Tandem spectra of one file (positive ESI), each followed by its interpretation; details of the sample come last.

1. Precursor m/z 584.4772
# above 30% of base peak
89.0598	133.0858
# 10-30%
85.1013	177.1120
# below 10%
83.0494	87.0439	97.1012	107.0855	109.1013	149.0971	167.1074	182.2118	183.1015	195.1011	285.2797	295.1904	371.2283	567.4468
By mass alone: 133.0858 C6H13O3+, 109.1013 C8H13+, 107.0855 C8H11+, 97.1012 C7H13+, 89.0598 C4H9O2+, 85.1013 C6H13+. Observed at 7.2 min.

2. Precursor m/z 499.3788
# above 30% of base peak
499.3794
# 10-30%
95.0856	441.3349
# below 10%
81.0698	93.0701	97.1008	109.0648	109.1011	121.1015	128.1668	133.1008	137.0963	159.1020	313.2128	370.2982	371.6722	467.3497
Ion formula probably C32H51O4+. This scan alone may not settle the call. (p = 0.77). Observed at 7.4 min.
Peaks: 499.3794 C32H51O4+ (precursor); 441.3349 C29H45O3+ loss of C3H6O; 159.1020 C8H15O3+; 137.0963 C9H13O+; 133.1008 C10H13+; 109.1011 C8H13+; 109.0648 C7H9O+; 97.1008 C7H13+; 95.0856 C7H11+; 93.0701 C7H9+; 81.0698 C6H9+

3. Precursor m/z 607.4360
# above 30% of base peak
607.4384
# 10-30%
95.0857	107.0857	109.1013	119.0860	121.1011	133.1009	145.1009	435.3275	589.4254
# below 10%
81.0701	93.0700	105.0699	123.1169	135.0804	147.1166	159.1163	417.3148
The ion is C39H59O5+. This scan alone may not settle the call. (p = 0.96). Observed at 7.3 min.
Peaks: 607.4384 C39H59O5+ (precursor); 589.4254 C39H57O4+ loss of H2O; 417.3148 C30H41O+; 159.1163 C12H15+; 147.1166 C11H15+; 145.1009 C11H13+; 135.0804 C9H11O+; 133.1009 C10H13+; 123.1169 C9H15+; 119.0860 C9H11+; 109.1013 C8H13+; 107.0857 C8H11+; 105.0699 C8H9+; 95.0857 C7H11+; 93.0700 C7H9+; 81.0701 C6H9+

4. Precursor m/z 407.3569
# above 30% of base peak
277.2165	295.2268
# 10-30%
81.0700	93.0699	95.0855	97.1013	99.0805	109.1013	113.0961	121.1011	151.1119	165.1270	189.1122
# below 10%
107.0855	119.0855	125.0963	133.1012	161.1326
By mass alone: 165.1270 C11H17O+, 161.1326 C12H17+, 151.1119 C10H15O+, 133.1012 C10H13+, 119.0855 C9H11+, 113.0961 C7H13O+, 109.1013 C8H13+, 107.0855 C8H11+, 99.0805 C6H11O+, 97.1013 C7H13+, 95.0855 C7H11+, 93.0699 C7H9+, 81.0700 C6H9+. Observed at 7.3 min.

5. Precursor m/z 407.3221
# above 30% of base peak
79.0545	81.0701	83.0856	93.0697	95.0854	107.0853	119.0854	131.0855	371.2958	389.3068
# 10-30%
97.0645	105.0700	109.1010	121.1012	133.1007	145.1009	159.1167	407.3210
By mass alone: 159.1167 C12H15+, 145.1009 C11H13+, 133.1007 C10H13+, 131.0855 C10H11+, 119.0854 C9H11+, 109.1010 C8H13+, 107.0853 C8H11+, 105.0700 C8H9+, 97.0645 C6H9O+, 95.0854 C7H11+, 93.0697 C7H9+, 83.0856 C6H11+, 81.0701 C6H9+, 79.0545 C6H7+. Observed at 7.2 min.

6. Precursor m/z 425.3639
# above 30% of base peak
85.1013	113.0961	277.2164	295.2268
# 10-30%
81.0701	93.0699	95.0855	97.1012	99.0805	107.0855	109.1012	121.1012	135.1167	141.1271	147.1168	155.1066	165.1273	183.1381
By mass alone: 165.1273 C11H17O+, 155.1066 C9H15O2+, 147.1168 C11H15+, 141.1271 C9H17O+, 135.1167 C10H15+, 113.0961 C7H13O+, 109.1012 C8H13+, 107.0855 C8H11+, 99.0805 C6H11O+, 97.1012 C7H13+, 95.0855 C7H11+, 93.0699 C7H9+, 85.1013 C6H13+, 81.0701 C6H9+. Formula candidates: C26H49O4+ (score 0.32, explains 91%). Observed at 7.3 min.

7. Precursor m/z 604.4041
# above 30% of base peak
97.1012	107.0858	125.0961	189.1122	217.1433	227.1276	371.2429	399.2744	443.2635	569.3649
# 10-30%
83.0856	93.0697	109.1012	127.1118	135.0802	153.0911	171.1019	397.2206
Likely formula C31H54O10 ([M+NH4]+, ion C31H58NO10+). (p = 0.81). Observed at 7.2 min.
Peaks: 443.2635 C23H39O8+; 399.2744 C22H39O6+; 371.2429 C20H35O6+; 227.1276 C12H19O4+; 217.1433 C11H21O4+; 189.1122 C9H17O4+; 171.1019 C9H15O3+; 153.0911 C9H13O2+; 135.0802 C9H11O+; 127.1118 C8H15O+; 109.1012 C8H13+; 107.0858 C8H11+; 97.1012 C7H13+; 93.0697 C7H9+; 83.0856 C6H11+

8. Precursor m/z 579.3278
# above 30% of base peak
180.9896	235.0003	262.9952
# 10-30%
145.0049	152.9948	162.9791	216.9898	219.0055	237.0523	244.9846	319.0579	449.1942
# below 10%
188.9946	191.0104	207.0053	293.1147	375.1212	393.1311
Ion formula probably C28H52O10P+. (p = 0.67). Observed at 7.4 min.
Peaks: 449.1942 C20H34O9P+; 393.1311 C16H26O9P+; 293.1147 C12H22O6P+; 262.9952 C8H8O8P+; 244.9846 C8H6O7P+; 237.0523 C8H14O6P+; 235.0003 C7H8O7P+; 219.0055 C7H8O6P+; 216.9898 C7H6O6P+; 207.0053 C6H8O6P+; 191.0104 C6H8O5P+; 188.9946 C6H6O5P+; 180.9896 C4H6O6P+; 162.9791 C4H4O5P+; 152.9948 C3H6O5P+; 145.0049 C5H6O3P+

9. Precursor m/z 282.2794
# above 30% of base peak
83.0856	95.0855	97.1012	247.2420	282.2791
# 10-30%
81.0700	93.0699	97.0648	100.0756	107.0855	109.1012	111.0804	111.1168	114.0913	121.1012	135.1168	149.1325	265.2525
A weak lead: FA 18:1 amide, C18H35NO, [M+H]+. (p = 0.52). Observed at 7.2 min.
Peaks: 282.2791 C18H36NO+ (precursor); 265.2525 C18H33O+ loss of NH3; 247.2420 C18H31+ loss of H2O + NH3; 149.1325 C11H17+; 135.1168 C10H15+; 114.0913 C6H12NO+; 111.1168 C8H15+; 111.0804 C7H11O+; 109.1012 C8H13+; 107.0855 C8H11+; 100.0756 C5H10NO+; 97.1012 C7H13+; 97.0648 C6H9O+; 95.0855 C7H11+; 93.0699 C7H9+; 83.0856 C6H11+; 81.0700 C6H9+

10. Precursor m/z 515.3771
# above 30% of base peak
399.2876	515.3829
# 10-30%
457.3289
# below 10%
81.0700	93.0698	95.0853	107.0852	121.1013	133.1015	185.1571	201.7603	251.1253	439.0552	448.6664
By mass alone: 133.1015 C10H13+, 107.0852 C8H11+, 95.0853 C7H11+, 93.0698 C7H9+, 81.0700 C6H9+. Observed at 7.1 min.

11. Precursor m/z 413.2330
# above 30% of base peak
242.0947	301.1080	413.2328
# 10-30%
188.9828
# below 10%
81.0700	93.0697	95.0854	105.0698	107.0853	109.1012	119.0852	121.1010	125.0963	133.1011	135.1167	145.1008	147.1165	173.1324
Ion formula probably C20H38NaO5S+. This scan alone may not settle the call. (p = 0.72). Observed at 7.1 min.
Peaks: 413.2328 C20H38NaO5S+ (precursor); 301.1080 C12H22NaO5S+; 188.9828 C4H6NaO5S+; 173.1324 C13H17+; 147.1165 C11H15+; 145.1008 C11H13+; 135.1167 C10H15+; 133.1011 C10H13+; 119.0852 C9H11+; 109.1012 C8H13+; 107.0853 C8H11+; 105.0698 C8H9+; 95.0854 C7H11+; 93.0697 C7H9+; 81.0700 C6H9+

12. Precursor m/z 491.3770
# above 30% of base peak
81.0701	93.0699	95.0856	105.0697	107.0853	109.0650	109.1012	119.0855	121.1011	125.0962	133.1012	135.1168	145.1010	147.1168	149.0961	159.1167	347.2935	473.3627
By mass alone: 159.1167 C12H15+, 149.0961 C10H13O+, 147.1168 C11H15+, 145.1010 C11H13+, 135.1168 C10H15+, 133.1012 C10H13+, 119.0855 C9H11+, 109.1012 C8H13+, 109.0650 C7H9O+, 107.0853 C8H11+, 105.0697 C8H9+, 95.0856 C7H11+, 93.0699 C7H9+, 81.0701 C6H9+. Formula candidates: C27H55O5S+ (score 0.45, explains 91%). Observed at 7.1 min.

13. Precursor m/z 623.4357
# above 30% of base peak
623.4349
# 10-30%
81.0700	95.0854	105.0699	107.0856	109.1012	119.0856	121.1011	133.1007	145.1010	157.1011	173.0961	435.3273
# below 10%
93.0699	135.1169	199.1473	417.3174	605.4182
By mass alone: 157.1011 C12H13+, 145.1010 C11H13+, 135.1169 C10H15+, 133.1007 C10H13+, 119.0856 C9H11+, 109.1012 C8H13+, 107.0856 C8H11+, 105.0699 C8H9+, 95.0854 C7H11+, 93.0699 C7H9+, 81.0700 C6H9+. Observed at 7.4 min.

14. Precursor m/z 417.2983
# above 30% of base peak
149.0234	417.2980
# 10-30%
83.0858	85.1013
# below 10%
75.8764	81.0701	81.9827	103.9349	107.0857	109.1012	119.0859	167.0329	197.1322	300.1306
Likely formula C26H40O4 ([M+H]+, ion C26H41O4+). (p = 0.77). Observed at 7.3 min.
Possible structures for C26H40O4 [M+H]+ (probability): CCCCCC=CCCOC(=O)c1ccccc1C(=O)OCCCCCCCCC (in silico), p=0.13; something else, p=0.87
Peaks: 417.2980 C26H41O4+ (precursor); 149.0234 C8H5O3+; 109.1012 C8H13+; 107.0857 C8H11+; 85.1013 C6H13+; 83.0858 C6H11+; 81.0701 C6H9+

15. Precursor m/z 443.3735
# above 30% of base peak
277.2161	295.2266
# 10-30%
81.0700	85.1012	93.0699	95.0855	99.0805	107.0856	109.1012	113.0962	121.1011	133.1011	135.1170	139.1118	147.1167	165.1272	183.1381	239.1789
Formula candidates: C26H51O5+ (score 0.56, explains 79%). The first would be C26H50O5 as [M+H]+. If C26H51O5+: peaks explained: 239.1789 C18H23+, 183.1381 C11H19O2+, 165.1272 C11H17O+, 147.1167 C11H15+, 139.1118 C9H15O+, 135.1170 C10H15+, 133.1011 C10H13+, 113.0962 C7H13O+, 109.1012 C8H13+, 107.0856 C8H11+, 99.0805 C6H11O+, 95.0855 C7H11+, 93.0699 C7H9+, 85.1012 C6H13+, 81.0700 C6H9+. Observed at 7.2 min.

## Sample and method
Study organism: Homo sapiens
Instrument: Q Exactive
Run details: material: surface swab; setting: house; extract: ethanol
Title: Homechem LCMS data
